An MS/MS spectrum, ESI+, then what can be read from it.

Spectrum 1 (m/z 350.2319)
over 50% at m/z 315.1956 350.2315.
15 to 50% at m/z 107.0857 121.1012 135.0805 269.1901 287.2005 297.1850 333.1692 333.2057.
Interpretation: Precursor loses NH3 to 333.2057, H2O + NH3 to 315.1956. Ion formula probably C20H32NO4+. It comes off at 8.8 min.

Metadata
Source given for the study: Ocean Environmental Samples
MS platform: Q Exactive
This injection: method: Q Exactive
Project: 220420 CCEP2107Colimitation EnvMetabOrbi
